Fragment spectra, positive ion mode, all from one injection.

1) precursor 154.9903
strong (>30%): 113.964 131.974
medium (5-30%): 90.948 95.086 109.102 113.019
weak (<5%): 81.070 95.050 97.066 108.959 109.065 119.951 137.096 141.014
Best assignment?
Probably not a sample metabolite as such: iron adduct ion, FeC4H7N2O+. Confidence 0.92. Retention time: 42 s.

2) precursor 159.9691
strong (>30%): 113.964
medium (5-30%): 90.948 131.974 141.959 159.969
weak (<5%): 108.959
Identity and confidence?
Reads as inorganic or metal-containing ion. Confidence 0.80. Retention time: 54 s.

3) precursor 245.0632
strong (>30%): 245.063 [C8H14NaO7+ (precursor)]
medium (5-30%): 215.053 [C7H12NaO6+]
weak (<5%): 103.039 [C4H7O3+] 116.053 121.101 123.079 158.010 167.107 172.116 185.042 [C6H10NaO5+] 189.051 204.087 215.826
Identity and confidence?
Tentative composition C8H14NaO7+. Confidence 0.53. Retention time: 273 s.
Chance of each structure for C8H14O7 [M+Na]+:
  acetyloxymethoxymethoxymethoxymethyl acetate, CC(=O)OCOCOCOCOC(C)=O, p=9%
  O=C(CCOCCC(=O)OCO)OCO (in silico), p=7%
  none of these, p=84%

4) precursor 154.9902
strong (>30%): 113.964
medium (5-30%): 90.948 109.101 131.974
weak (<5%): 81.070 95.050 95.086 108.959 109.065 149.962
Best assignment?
Probably not a sample metabolite as such: iron adduct ion, FeC4H7N2O+. Confidence 0.92. Retention time: 98 s.

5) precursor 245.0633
strong (>30%): 245.063 [C8H14NaO7+ (precursor)]
medium (5-30%): 116.053 172.115 215.053 [C7H12NaO6+]
weak (<5%): 88.979 89.043 103.039 [C4H7O3+] 128.872 131.116 185.042 [C6H10NaO5+] 189.052 204.088
What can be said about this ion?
Tentative composition C8H14NaO7+. Confidence 0.53. Retention time: 236 s.
Chance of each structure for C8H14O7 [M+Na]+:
  acetyloxymethoxymethoxymethoxymethyl acetate, CC(=O)OCOCOCOCOC(C)=O, p=9%
  O=C(CCOCCC(=O)OCO)OCO (in silico), p=7%
  none of these, p=84%

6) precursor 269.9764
strong (>30%): 234.939 252.950 [C10H6BrO3+]
medium (5-30%): 210.124 211.109 246.903 264.914
weak (<5%): 86.060
Which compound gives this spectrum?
Tentative composition C10H9BrNO3+. Confidence 0.53. Retention time: 38 s.

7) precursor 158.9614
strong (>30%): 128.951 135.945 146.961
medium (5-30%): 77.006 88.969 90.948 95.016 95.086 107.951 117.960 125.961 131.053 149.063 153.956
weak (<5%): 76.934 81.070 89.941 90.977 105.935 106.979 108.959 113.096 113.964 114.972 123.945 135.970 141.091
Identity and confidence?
Reads as inorganic or metal-containing ion. Confidence 0.80. Retention time: 187 s.

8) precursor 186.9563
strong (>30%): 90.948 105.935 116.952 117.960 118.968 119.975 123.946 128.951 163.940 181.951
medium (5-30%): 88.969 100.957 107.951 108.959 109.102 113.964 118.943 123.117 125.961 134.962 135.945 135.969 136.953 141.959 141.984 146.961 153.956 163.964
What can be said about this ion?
Reads as inorganic or metal-containing ion. Confidence 0.80. Retention time: 32 s.

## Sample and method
Mass spectrometer: Q Exactive
Run type: blank
Data set: Marine Environmental Metabolomics CCE 2019
Keywords: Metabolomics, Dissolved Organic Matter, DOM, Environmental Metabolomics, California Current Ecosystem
